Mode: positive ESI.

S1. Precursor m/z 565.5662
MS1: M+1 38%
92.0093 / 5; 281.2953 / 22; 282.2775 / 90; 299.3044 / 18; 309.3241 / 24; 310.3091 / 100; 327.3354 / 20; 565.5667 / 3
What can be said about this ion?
Tentatively N-[2-(hexadecanoylamino)ethyl]octadecanamide, CCCCCCCCCCCCCCCCCC(=O)NCCNC(=O)CCCCCCCCCCCCCCC or a related isomer (C36H72N2O2, [M+H]+). Confidence 0.64. Observed at 21.5 min. CE 30.
Annotated peaks: 281.2953 = C18H37N2+ | 282.2775 = C18H36NO+ | 299.3044 = C18H39N2O+ | 310.3091 = C20H40NO+ | 327.3354 = C20H43N2O+ | 565.5667 = C36H73N2O2+ (precursor)
Candidates for C36H72N2O2 [M+H]+, with the chance of each: N-[2-(hexadecanoylamino)ethyl]octadecanamide, CCCCCCCCCCCCCCCCCC(=O)NCCNC(=O)CCCCCCCCCCCCCCC: 64% | none of these: 36%

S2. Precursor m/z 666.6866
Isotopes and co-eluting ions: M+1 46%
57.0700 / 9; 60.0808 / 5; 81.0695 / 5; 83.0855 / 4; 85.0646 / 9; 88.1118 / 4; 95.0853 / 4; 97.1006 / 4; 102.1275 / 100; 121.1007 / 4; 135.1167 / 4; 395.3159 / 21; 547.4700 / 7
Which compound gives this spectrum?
Fragments with one fitting formula: 102.1275 C6H16N+, 85.0646 C5H9O+, 81.0695 C6H9+, 60.0808 C3H10N+, 57.0700 C4H9+. Tentative formulas, best first: C42H88N3O2+, score 0.32. Observed at 21.5 min. CE 30.

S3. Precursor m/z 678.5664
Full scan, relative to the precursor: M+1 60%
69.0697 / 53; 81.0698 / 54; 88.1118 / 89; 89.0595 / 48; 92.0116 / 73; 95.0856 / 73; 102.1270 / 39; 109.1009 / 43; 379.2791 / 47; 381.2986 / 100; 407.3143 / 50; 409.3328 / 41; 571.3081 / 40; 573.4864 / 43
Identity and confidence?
Tentative composition C41H76NO6+. Confidence 0.61. Observed at 21.5 min. CE 30.
Annotated peaks: 69.0697 = C5H9+ | 81.0698 = C6H9+ | 95.0856 = C7H11+ | 109.1009 = C8H13+ | 381.2986 = C23H41O4+ | 407.3143 = C25H43O4+ | 573.4864 = C37H65O4+ (loss of C4H11NO2)

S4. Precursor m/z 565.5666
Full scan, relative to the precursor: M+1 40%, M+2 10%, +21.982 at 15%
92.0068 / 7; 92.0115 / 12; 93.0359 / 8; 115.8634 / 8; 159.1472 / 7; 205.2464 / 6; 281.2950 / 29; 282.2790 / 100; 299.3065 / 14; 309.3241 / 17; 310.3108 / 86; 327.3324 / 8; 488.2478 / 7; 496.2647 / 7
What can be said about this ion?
Tentative composition C36H73N2O2+. This spectrum alone may not be enough to confirm it. Observed at 21.7 min. CE 30.

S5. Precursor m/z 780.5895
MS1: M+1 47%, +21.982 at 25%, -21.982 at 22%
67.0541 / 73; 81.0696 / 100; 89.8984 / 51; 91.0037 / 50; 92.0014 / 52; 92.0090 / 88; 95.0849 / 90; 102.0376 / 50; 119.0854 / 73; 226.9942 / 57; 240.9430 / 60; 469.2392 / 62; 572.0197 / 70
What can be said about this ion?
Tentative composition C45H83NO7P+. Observed at 21.5 min. CE 30.

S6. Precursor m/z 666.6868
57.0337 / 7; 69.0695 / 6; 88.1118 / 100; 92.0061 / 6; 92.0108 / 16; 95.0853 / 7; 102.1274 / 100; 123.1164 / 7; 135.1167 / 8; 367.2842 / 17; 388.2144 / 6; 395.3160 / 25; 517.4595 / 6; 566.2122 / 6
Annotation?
Fragments with one fitting formula: 135.1167 C10H15+, 123.1164 C9H15+, 102.1274 C6H16N+, 95.0853 C7H11+, 88.1118 C5H14N+, 69.0695 C5H9+, 57.0337 C3H5O+. Tentative formulas, best first: C42H88N3O2+, score 0.22. The spectrum may be mixed. Observed at 21.7 min. CE 30.

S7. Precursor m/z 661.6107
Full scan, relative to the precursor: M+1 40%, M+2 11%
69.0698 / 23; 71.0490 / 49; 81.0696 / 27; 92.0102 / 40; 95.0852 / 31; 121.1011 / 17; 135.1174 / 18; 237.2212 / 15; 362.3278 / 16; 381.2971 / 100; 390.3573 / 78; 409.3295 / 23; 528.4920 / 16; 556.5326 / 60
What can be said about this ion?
Fragments with one fitting formula: 121.1011 C9H13+, 95.0852 C7H11+, 81.0696 C6H9+, 71.0490 C4H7O+, 69.0698 C5H9+. Observed at 21.7 min. CE 30.

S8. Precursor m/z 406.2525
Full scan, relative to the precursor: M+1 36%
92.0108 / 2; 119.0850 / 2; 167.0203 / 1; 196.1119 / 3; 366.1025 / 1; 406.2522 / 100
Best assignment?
Tentatively diAMS, CC(C)(c1ccccc1)c1ccc(Nc2ccc(C(C)(C)c3ccccc3)cc2)cc1 (C30H31N, [M+H]+). Confidence 0.68. Observed at 21.7 min. CE 30.
Annotated peaks: 119.0850 = C9H11+ | 196.1119 = C14H14N+ | 406.2522 = C30H32N+ (precursor)
Candidates for C30H31N [M+H]+, with the chance of each: diAMS, CC(C)(c1ccccc1)c1ccc(Nc2ccc(C(C)(C)c3ccccc3)cc2)cc1: 68% | 3-methyl-N,N-bis(4-methylphenyl)-4-(3-phenylpropyl)aniline, Cc1ccc(N(c2ccc(C)cc2)c2ccc(CCCc3ccccc3)c(C)c2)cc1: 4% | none of these: 28%

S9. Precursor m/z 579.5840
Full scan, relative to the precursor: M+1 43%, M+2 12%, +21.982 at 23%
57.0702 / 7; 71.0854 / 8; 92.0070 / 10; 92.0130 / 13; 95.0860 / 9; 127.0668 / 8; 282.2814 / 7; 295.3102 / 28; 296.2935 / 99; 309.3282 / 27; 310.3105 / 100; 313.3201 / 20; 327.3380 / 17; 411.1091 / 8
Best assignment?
Likely N-[2-(heptadecanoylamino)ethyl]octadecanamide, CCCCCCCCCCCCCCCCCC(=O)NCCNC(=O)CCCCCCCCCCCCCCCC or a close isomer (C37H74N2O2, [M+H]+). Confidence 0.72. Observed at 21.6 min. CE 30.
Annotated peaks: 57.0702 = C4H9+ | 71.0854 = C5H11+ | 95.0860 = C7H11+ | 295.3102 = C19H39N2+ | 296.2935 = C19H38NO+ | 310.3105 = C20H40NO+ | 313.3201 = C19H41N2O+
Candidates for C37H74N2O2 [M+H]+, with the chance of each: N-[2-(heptadecanoylamino)ethyl]octadecanamide, CCCCCCCCCCCCCCCCCC(=O)NCCNC(=O)CCCCCCCCCCCCCCCC: 72% | none of these: 28%

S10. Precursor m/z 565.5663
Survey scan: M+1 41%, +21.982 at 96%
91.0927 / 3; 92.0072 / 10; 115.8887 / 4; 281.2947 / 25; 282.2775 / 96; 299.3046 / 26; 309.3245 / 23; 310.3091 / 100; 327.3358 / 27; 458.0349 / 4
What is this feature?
Tentatively N-[2-(hexadecanoylamino)ethyl]octadecanamide, CCCCCCCCCCCCCCCCCC(=O)NCCNC(=O)CCCCCCCCCCCCCCC or a related isomer (C36H72N2O2, [M+H]+). Confidence 0.64. Observed at 21.6 min. CE 30.
Annotated peaks: 281.2947 = C18H37N2+ | 282.2775 = C18H36NO+ | 299.3046 = C18H39N2O+ | 309.3245 = C20H41N2+ | 310.3091 = C20H40NO+ | 327.3358 = C20H43N2O+
Candidates for C36H72N2O2 [M+H]+, with the chance of each: N-[2-(hexadecanoylamino)ethyl]octadecanamide, CCCCCCCCCCCCCCCCCC(=O)NCCNC(=O)CCCCCCCCCCCCCCC: 64% | none of these: 36%

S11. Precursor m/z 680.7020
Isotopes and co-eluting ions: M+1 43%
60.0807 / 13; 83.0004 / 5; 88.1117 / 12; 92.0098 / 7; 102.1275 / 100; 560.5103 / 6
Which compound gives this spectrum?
Tentative formulas, best first: C43H90N3O2+, score 0.54. Assuming C43H90N3O2+: peaks explained: 102.1275 C6H16N+, 88.1117 C5H14N+, 60.0807 C3H10N+. Observed at 21.6 min. CE 30.

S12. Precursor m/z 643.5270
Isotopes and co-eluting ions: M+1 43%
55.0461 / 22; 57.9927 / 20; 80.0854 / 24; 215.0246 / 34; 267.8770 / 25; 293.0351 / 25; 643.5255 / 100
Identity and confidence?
Composition C39H72NaO5+; not identified further. Another ion of the same compound would help confirm this. Much of the strong signal is not assigned to this ion. Observed at 21.7 min. CE 30.

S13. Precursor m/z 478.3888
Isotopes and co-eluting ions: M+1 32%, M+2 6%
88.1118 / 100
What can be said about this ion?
Tentative composition C29H52NO4+. Confidence 0.81. Observed at 21.7 min. CE 30.
Annotated peaks: 88.1118 = C5H14N+

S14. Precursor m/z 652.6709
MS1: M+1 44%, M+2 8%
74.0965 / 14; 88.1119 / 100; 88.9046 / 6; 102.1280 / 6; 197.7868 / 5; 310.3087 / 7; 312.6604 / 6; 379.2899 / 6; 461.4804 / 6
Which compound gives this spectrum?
Fragments with one fitting formula: 102.1280 C6H16N+, 88.1119 C5H14N+, 74.0965 C4H12N+. Tentative formulas, best first: C41H86N3O2+, score 0.46. Observed at 21.6 min. CE 30.

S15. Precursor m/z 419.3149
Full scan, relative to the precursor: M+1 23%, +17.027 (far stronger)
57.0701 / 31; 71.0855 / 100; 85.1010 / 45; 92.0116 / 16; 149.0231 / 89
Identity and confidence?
Ion C26H43O4+, likely [M+H]+ of C26H42O4; structure open. Confidence 0.98. Observed at 21.5 min. CE 30.
Annotated peaks: 57.0701 = C4H9+ | 71.0855 = C5H11+ | 85.1010 = C6H13+ | 149.0231 = C8H5O3+
Candidates for C26H42O4 [M+H]+, with the chance of each: Diisononyl phthalate, CC(C)CCCCCCOC(=O)c1ccccc1C(=O)OCCCCCCC(C)C: 30% | Bis(3,5,5-trimethylhexyl) phthalate, CC(CCOC(=O)c1ccccc1C(=O)OCCC(C)CC(C)(C)C)CC(C)(C)C: 5% | bis(2,4-dimethylheptyl) benzene-1,2-dicarboxylate, CCCC(C)CC(C)COC(=O)c1ccccc1C(=O)OCC(C)CC(C)CCC: 3% | none of these: 62%

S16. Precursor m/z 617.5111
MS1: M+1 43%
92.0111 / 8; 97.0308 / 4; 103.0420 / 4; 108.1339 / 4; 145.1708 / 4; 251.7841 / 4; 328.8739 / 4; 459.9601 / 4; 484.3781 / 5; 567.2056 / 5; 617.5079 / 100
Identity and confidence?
Composition C37H70NaO5+; not identified further. Another ion of the same compound would help confirm this. Observed at 21.5 min. CE 30.

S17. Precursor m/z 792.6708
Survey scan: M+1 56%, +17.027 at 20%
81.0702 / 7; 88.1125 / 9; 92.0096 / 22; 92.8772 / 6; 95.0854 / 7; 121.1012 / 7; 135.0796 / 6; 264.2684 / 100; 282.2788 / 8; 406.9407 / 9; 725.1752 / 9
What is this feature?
Tentative composition C48H90NO7+. Confidence 0.70. Observed at 21.7 min. CE 30.
Annotated peaks: 81.0702 = C6H9+ | 88.1125 = C5H14N+ | 95.0854 = C7H11+ | 121.1012 = C9H13+ | 135.0796 = C9H11O+ | 264.2684 = C18H34N+ | 282.2788 = C18H36NO+

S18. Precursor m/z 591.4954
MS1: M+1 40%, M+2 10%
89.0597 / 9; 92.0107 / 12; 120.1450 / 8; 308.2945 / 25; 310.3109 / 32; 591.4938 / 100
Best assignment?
Composition C35H68NaO5+; not identified further. Another ion of the same compound would help confirm this. Observed at 21.5 min. CE 30.

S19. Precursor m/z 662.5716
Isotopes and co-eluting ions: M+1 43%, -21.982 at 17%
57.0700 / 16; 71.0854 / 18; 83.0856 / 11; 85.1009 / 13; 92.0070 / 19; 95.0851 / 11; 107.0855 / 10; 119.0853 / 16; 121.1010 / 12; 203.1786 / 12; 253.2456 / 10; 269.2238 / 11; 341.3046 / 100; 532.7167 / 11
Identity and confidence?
Ion C41H76NO5+, likely [M+NH4]+ of C41H72O5; structure open. Confidence 0.81. Observed at 21.7 min. CE 30.
Annotated peaks: 57.0700 = C4H9+ | 71.0854 = C5H11+ | 83.0856 = C6H11+ | 85.1009 = C6H13+ | 95.0851 = C7H11+ | 107.0855 = C8H11+ | 119.0853 = C9H11+ | 121.1010 = C9H13+ | 203.1786 = C15H23+ | 341.3046 = C21H41O3+

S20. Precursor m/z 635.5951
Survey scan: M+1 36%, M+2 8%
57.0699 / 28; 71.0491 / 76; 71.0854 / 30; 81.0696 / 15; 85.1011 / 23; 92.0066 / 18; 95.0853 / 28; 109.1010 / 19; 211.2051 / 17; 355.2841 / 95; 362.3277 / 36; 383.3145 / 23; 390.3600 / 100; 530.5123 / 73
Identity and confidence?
Fragments with one fitting formula: 109.1010 C8H13+, 95.0853 C7H11+, 85.1011 C6H13+, 81.0696 C6H9+, 71.0854 C5H11+, 71.0491 C4H7O+, 57.0699 C4H9+. Observed at 21.8 min. CE 30.

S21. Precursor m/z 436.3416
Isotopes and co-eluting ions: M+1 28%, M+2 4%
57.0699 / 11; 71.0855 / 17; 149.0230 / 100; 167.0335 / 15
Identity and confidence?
Ion C26H46NO4+, likely [M+NH4]+ of C26H42O4; structure open. Confidence 0.93. Observed at 21.6 min. CE 30.
Annotated peaks: 57.0699 = C4H9+ | 71.0855 = C5H11+ | 149.0230 = C8H5O3+ | 167.0335 = C8H7O4+
Candidates for C26H42O4 [M+NH4]+, with the chance of each: Dinonyl phthalate, CCCCCCCCCOC(=O)c1ccccc1C(=O)OCCCCCCCCC: 11% | Octyl decyl phthalate, CCCCCCCCCCOC(=O)c1ccccc1C(=O)OCCCCCCCC: 5% | 1-O-heptyl 2-O-undecyl benzene-1,2-dicarboxylate, CCCCCCCCCCCOC(=O)c1ccccc1C(=O)OCCCCCCC: 4% | bis(2-ethylheptyl) benzene-1,2-dicarboxylate, CCCCCC(CC)COC(=O)c1ccccc1C(=O)OCC(CC)CCCCC: 3% | none of these: 77%

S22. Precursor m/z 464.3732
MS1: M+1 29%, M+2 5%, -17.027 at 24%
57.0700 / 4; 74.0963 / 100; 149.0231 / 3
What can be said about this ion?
Tentative composition C28H50NO4+. Confidence 0.78. Observed at 21.7 min. CE 30.
Annotated peaks: 74.0963 = C4H12N+

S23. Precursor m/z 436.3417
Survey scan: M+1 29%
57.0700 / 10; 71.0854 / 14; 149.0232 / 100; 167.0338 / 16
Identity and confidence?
Ion C26H46NO4+, likely [M+NH4]+ of C26H42O4; structure open. Class: Benzene and substituted derivatives. Confidence 0.93. Observed at 21.7 min. CE 30.
Annotated peaks: 57.0700 = C4H9+ | 71.0854 = C5H11+ | 149.0232 = C8H5O3+ | 167.0338 = C8H7O4+
Candidates for C26H42O4 [M+NH4]+, with the chance of each: Dinonyl phthalate, CCCCCCCCCOC(=O)c1ccccc1C(=O)OCCCCCCCCC: 11% | Octyl decyl phthalate, CCCCCCCCCCOC(=O)c1ccccc1C(=O)OCCCCCCCC: 5% | 1-O-heptyl 2-O-undecyl benzene-1,2-dicarboxylate, CCCCCCCCCCCOC(=O)c1ccccc1C(=O)OCCCCCCC: 4% | bis(2-ethylheptyl) benzene-1,2-dicarboxylate, CCCCCC(CC)COC(=O)c1ccccc1C(=O)OCC(CC)CCCCC: 3% | none of these: 77%

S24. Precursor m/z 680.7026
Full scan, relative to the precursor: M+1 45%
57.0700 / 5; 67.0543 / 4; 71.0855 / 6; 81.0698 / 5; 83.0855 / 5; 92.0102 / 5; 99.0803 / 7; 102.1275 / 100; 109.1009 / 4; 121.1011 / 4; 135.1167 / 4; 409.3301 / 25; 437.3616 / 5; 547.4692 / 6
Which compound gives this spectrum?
Fragments with one fitting formula: 102.1275 C6H16N+, 99.0803 C6H11O+, 81.0698 C6H9+, 71.0855 C5H11+, 57.0700 C4H9+. Tentative formulas, best first: C43H90N3O2+, score 0.15. Observed at 21.7 min. CE 30.

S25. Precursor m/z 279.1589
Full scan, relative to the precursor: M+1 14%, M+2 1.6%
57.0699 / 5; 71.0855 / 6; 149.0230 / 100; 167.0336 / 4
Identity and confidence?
Tentatively MEHP, CCCCC(CC)COC(=O)c1ccccc1C(=O)O (C16H22O4, [M+H]+). Class: Benzene and substituted derivatives. Confidence 0.66. Observed at 21.7 min. CE 30.
Annotated peaks: 57.0699 = C4H9+ | 71.0855 = C5H11+ | 149.0230 = C8H5O3+ (loss of C8H18O)
Candidates for C16H22O4 [M+H]+, with the chance of each: MEHP, CCCCC(CC)COC(=O)c1ccccc1C(=O)O: 66% | Octyl hydrogen phthalate, CCCCCCCCOC(=O)c1ccccc1C(=O)O: 4% | none of these: 30%

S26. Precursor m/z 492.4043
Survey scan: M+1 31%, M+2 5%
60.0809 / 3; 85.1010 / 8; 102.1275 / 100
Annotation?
Tentative composition C30H54NO4+. Confidence 0.81. Observed at 21.6 min. CE 30.
Annotated peaks: 85.1010 = C6H13+

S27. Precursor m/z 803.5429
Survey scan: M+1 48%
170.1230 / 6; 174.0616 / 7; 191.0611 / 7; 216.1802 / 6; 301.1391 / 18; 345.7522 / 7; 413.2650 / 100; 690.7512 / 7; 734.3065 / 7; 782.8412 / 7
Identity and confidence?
Tentative composition C48H76NaO8+. Confidence 0.74. Observed at 21.6 min. CE 30.
Annotated peaks: 301.1391 = C16H22NaO4+ | 413.2650 = C24H38NaO4+

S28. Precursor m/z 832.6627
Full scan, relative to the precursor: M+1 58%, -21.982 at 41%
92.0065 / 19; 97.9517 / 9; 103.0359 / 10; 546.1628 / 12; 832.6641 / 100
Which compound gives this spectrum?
Composition C48H91NNaO8+; not identified further. Another ion of the same compound would help confirm this. Observed at 21.6 min. CE 30.

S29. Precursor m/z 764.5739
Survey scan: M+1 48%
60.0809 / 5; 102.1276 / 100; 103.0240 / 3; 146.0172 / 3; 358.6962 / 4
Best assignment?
Fragments with one fitting formula: 102.1276 C6H16N+, 60.0809 C3H10N+. Observed at 21.6 min. CE 30.

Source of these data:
Organism: Mus musculus
Instrument: Thermo Q Exactive Orbitrap
Preparation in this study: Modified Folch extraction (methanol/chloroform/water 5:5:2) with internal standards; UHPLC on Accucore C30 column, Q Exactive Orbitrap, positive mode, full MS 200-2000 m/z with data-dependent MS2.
Dose: 100 uM
Treatment: iso-FA 16:0[D7] tracer
Strain: 3T3-L1
Time: 96 h
Genotype: Bckdha knockout
Material: differentiated adipocytes (cultured cells)
Cobalamin: 500 nM
Title: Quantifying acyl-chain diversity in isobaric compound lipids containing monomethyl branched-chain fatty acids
